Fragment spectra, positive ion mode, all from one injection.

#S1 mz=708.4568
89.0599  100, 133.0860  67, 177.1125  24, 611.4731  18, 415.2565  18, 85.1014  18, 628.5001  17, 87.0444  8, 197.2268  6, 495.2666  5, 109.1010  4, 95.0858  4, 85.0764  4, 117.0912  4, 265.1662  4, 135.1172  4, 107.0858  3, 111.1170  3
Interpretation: [M+NH4]+ of C32H66O13S; a weak lead is CCCCCCCCCCCCCCOCCOCCOCCOCCOCCOCCOCCOCCOCCOS(=O)(=O)O or something close to it. Observed at 12.9 min.
Fragment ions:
  611.4731: C32H67O10+ (loss of H3NO3S)
  197.2268: C14H29+
  177.1125: C8H17O4+
  133.0860: C6H13O3+
  117.0912: C6H13O2+
  109.1010: C8H13+
  95.0858: C7H11+
  89.0599: C4H9O2+
  87.0444: C4H7O2+
  85.1014: C6H13+
Possible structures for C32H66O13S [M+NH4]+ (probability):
  CCCCCCCCCCCCCCOCCOCCOCCOCCOCCOCCOCCOCCOCCOS(=O)(=O)O: 57%
  something else: 43%

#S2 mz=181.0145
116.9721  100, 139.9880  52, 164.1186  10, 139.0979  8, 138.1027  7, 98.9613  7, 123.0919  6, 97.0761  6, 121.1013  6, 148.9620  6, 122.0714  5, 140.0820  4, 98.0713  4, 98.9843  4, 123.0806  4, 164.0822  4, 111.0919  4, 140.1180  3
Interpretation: Probably not a sample metabolite as such: nickel adduct ion, NiC6H9N3+. Observed at 12.9 min.

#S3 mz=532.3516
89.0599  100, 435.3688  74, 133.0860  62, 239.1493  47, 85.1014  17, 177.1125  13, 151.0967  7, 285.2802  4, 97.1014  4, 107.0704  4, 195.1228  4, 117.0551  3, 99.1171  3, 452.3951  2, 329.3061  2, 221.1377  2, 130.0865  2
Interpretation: [M+NH4]+ of C24H50O9S; a weak lead is CCCCCCCCCCCCCCOCCOCCOCCOCCOCCOS(=O)(=O)O or something close to it. Observed at 12.9 min.
Fragment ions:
  435.3688: C24H51O6+ (loss of H3NO3S)
  285.2802: C18H37O2+
  239.1493: C10H23O6+
  177.1125: C8H17O4+
  151.0967: C6H15O4+
  133.0860: C6H13O3+
  89.0599: C4H9O2+
  85.1014: C6H13+
Possible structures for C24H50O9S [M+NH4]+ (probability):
  CCCCCCCCCCCCCCOCCOCCOCCOCCOCCOS(=O)(=O)O: 58%
  something else: 42%

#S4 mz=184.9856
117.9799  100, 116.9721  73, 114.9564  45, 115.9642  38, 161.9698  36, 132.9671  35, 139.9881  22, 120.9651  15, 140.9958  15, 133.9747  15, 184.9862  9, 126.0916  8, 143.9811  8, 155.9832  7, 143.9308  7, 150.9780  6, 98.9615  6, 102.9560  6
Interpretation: Reads as inorganic or metal-containing ion. Observed at 12.9 min.

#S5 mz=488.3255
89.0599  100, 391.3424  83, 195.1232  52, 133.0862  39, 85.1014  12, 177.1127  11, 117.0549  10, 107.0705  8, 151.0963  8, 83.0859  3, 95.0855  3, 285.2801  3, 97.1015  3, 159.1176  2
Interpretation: Likely CCCCCCCCCCCCCCOCCOCCOCCOCCOS(=O)(=O)O or a close isomer (C22H46O8S, [M+NH4]+). Observed at 12.9 min.
Fragment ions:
  391.3424: C22H47O5+ (loss of H3NO3S)
  195.1232: C8H19O5+
  177.1127: C8H17O4+
  151.0963: C6H15O4+
  133.0862: C6H13O3+
  117.0549: C5H9O3+
  107.0705: C4H11O3+
  89.0599: C4H9O2+
  85.1014: C6H13+
Possible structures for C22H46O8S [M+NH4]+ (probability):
  CCCCCCCCCCCCCCOCCOCCOCCOCCOS(=O)(=O)O: 74%
  something else: 26%

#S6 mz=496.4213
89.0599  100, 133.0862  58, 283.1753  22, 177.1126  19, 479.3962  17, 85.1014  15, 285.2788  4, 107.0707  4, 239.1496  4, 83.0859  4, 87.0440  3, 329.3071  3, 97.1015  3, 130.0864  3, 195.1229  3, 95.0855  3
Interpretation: Ion C26H58NO7+, likely [M+NH4]+ of C26H54O7; structure open. Observed at 12.9 min.
Fragment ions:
  479.3962: C26H55O7+ (loss of NH3)
  283.1753: C12H27O7+
  85.1014: C6H13+
Possible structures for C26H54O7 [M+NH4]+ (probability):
  3,6,9,12,15,18-Hexaoxadotriacontan-1-ol, CCCCCCCCCCCCCCOCCOCCOCCOCCOCCOCCO: 30%
  CCCCCCCCCCCCC(C)OCCOCCOCCOCCOCCOCCO (in silico): 7%
  something else: 63%

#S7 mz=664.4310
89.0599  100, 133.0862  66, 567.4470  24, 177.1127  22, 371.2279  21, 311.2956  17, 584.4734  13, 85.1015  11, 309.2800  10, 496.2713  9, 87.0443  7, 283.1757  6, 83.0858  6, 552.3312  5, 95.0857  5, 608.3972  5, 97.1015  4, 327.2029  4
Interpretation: [M+NH4]+ of C30H62O12S; a weak lead is CCCCCCCCCCCCCCOCCOCCOCCOCCOCCOCCOCCOCCOS(=O)(=O)O or something close to it. Observed at 12.9 min.
Fragment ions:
  567.4470: C30H63O9+ (loss of H3NO3S)
  371.2279: C16H35O9+
  311.2956: C20H39O2+
  309.2800: C20H37O2+
  283.1757: C12H27O7+
  177.1127: C8H17O4+
  133.0862: C6H13O3+
  97.1015: C7H13+
  95.0857: C7H11+
  89.0599: C4H9O2+
  87.0443: C4H7O2+
  85.1015: C6H13+
  83.0858: C6H11+
Possible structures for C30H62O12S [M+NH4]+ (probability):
  CCCCCCCCCCCCCCOCCOCCOCCOCCOCCOCCOCCOCCOS(=O)(=O)O: 67%
  something else: 33%

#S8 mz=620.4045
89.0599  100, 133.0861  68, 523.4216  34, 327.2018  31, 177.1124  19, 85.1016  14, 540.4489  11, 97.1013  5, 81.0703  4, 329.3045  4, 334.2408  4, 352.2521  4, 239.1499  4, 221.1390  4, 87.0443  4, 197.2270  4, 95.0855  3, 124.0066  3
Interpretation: Likely CCCCCCCCCCCCCCOCCOCCOCCOCCOCCOCCOCCOS(=O)(=O)O or a close isomer (C28H58O11S, [M+NH4]+). Observed at 13.0 min.
Fragment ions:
  523.4216: C28H59O8+ (loss of H3NO3S)
  352.2521: C17H38NO4S+
  334.2408: C17H36NO3S+
  327.2018: C14H31O8+
  239.1499: C10H23O6+
  221.1390: C10H21O5+
  177.1124: C8H17O4+
  133.0861: C6H13O3+
  97.1013: C7H13+
  89.0599: C4H9O2+
  85.1016: C6H13+
  81.0703: C6H9+
Possible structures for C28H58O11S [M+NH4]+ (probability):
  CCCCCCCCCCCCCCOCCOCCOCCOCCOCCOCCOCCOS(=O)(=O)O: 71%
  something else: 29%

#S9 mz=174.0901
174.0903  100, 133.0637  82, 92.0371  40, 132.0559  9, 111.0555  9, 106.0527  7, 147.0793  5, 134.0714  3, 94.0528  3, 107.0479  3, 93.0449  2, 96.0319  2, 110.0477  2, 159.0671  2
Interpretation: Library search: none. No formula scored well. Low-mass fragments fit 132.0559 C7H6N3+. Observed at 13.0 min.

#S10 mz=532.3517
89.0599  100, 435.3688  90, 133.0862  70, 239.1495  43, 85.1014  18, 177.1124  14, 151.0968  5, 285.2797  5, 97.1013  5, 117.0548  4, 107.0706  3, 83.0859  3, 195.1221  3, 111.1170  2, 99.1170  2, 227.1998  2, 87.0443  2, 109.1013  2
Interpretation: [M+NH4]+ of C24H50O9S; a weak lead is CCCCCCCCCCCCCCOCCOCCOCCOCCOCCOS(=O)(=O)O or something close to it. Observed at 13.0 min.
Fragment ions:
  435.3688: C24H51O6+ (loss of H3NO3S)
  285.2797: C18H37O2+
  239.1495: C10H23O6+
  177.1124: C8H17O4+
  151.0968: C6H15O4+
  133.0862: C6H13O3+
  97.1013: C7H13+
  89.0599: C4H9O2+
  85.1014: C6H13+
Possible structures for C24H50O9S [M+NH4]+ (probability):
  CCCCCCCCCCCCCCOCCOCCOCCOCCOCCOS(=O)(=O)O: 58%
  something else: 42%

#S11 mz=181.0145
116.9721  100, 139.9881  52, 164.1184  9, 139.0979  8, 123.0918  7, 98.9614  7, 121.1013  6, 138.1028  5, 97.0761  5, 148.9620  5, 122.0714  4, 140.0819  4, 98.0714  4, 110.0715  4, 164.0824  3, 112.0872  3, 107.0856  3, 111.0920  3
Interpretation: Probably not a sample metabolite as such: nickel adduct ion, NiC6H9N3+. Observed at 13.0 min.

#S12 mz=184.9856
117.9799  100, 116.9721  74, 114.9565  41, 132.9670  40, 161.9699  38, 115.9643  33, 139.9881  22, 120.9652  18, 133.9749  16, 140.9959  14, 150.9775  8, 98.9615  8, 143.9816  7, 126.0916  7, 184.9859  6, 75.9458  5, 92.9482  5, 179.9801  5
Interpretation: Reads as inorganic or metal-containing ion. Observed at 13.0 min.

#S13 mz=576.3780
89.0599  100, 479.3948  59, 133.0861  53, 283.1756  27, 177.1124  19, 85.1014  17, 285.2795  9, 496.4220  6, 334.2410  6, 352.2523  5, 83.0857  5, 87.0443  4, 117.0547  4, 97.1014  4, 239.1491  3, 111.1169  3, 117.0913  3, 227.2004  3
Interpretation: [M+NH4]+ of C26H54O10S; a weak lead is CCCCCCCCCCCCCCOCCOCCOCCOCCOCCOCCOS(=O)(=O)O or something close to it. Observed at 13.0 min.
Fragment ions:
  479.3948: C26H55O7+ (loss of H3NO3S)
  352.2523: C17H38NO4S+
  285.2795: C18H37O2+
  283.1756: C12H27O7+
  177.1124: C8H17O4+
  133.0861: C6H13O3+
  89.0599: C4H9O2+
  85.1014: C6H13+
  83.0857: C6H11+
Possible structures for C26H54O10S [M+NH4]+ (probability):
  CCCCCCCCCCCCCCOCCOCCOCCOCCOCCOCCOS(=O)(=O)O: 53%
  something else: 47%

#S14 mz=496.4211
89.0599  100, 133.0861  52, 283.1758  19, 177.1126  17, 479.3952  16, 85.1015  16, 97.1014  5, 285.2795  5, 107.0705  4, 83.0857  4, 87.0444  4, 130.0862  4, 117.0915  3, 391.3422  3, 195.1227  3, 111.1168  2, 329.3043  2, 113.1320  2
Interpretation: [M+NH4]+ of C26H54O7; a weak lead is 3,6,9,12,15,18-Hexaoxadotriacontan-1-ol, CCCCCCCCCCCCCCOCCOCCOCCOCCOCCOCCO or something close to it. Observed at 13.0 min.
Fragment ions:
  479.3952: C26H55O7+ (loss of NH3)
  283.1758: C12H27O7+
  107.0705: C4H11O3+
  97.1014: C7H13+
  85.1015: C6H13+
Possible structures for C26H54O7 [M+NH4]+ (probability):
  3,6,9,12,15,18-Hexaoxadotriacontan-1-ol, CCCCCCCCCCCCCCOCCOCCOCCOCCOCCOCCO: 36%
  something else: 64%

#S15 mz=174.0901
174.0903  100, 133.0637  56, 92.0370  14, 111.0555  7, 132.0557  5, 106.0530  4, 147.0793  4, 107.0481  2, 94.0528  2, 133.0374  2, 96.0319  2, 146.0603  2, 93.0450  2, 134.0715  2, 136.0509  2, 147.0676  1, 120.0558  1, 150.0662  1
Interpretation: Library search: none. No formula scored well. Low-mass fragments fit 132.0557 C7H6N3+. Observed at 13.1 min.

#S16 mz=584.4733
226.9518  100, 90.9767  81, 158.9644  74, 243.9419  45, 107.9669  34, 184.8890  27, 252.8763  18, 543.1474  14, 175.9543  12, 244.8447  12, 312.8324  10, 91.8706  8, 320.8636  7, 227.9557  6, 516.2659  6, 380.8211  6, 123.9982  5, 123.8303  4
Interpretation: The ion is C30H66NO9+. A better scan would help confirm this. Some main peaks are unassigned, so the spectrum may be mixed. Observed at 13.1 min.

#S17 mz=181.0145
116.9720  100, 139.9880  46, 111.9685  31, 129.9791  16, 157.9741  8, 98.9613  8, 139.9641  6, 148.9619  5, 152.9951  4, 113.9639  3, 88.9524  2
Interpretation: Reads as inorganic or metal-containing ion. Observed at 13.1 min.

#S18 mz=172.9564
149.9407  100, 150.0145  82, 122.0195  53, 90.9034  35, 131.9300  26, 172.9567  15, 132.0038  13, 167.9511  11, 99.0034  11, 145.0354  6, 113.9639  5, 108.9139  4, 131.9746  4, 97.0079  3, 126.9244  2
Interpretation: Probably not a sample metabolite as such: iron adduct ion, FeC4H6N2Cl+. A better scan would help confirm this. Observed at 13.2 min.

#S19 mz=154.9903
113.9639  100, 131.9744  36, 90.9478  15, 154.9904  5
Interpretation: Reads as inorganic or metal-containing ion. Observed at 13.2 min.

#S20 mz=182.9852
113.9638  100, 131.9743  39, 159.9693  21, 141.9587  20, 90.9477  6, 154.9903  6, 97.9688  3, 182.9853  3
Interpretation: Reads as inorganic or metal-containing ion. Observed at 13.2 min.

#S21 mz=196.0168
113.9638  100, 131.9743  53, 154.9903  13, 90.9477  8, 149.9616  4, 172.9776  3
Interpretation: Reads as inorganic or metal-containing ion. Observed at 13.2 min.

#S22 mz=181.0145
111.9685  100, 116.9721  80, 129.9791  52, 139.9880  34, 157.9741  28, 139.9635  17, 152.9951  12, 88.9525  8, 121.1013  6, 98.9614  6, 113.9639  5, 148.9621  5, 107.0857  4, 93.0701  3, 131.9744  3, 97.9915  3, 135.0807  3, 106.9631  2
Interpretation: Reads as inorganic or metal-containing ion. Observed at 13.2 min.

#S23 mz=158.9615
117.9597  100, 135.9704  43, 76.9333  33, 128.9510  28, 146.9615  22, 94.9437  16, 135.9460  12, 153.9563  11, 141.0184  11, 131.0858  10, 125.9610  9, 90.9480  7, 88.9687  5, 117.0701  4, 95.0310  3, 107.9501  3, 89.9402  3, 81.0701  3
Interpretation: Reads as inorganic or metal-containing ion. Observed at 13.2 min.

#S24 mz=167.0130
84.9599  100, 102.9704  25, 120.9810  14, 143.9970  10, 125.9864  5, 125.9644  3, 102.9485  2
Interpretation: Reads as inorganic or metal-containing ion. Observed at 13.2 min.

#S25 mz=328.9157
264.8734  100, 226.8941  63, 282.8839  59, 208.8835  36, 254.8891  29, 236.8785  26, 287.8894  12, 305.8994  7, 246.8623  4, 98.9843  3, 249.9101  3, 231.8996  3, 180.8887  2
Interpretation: Reads as inorganic or metal-containing ion. Observed at 13.3 min.

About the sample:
Source given for the study: environmental samples
Mass spectrometer: Q Exactive
Study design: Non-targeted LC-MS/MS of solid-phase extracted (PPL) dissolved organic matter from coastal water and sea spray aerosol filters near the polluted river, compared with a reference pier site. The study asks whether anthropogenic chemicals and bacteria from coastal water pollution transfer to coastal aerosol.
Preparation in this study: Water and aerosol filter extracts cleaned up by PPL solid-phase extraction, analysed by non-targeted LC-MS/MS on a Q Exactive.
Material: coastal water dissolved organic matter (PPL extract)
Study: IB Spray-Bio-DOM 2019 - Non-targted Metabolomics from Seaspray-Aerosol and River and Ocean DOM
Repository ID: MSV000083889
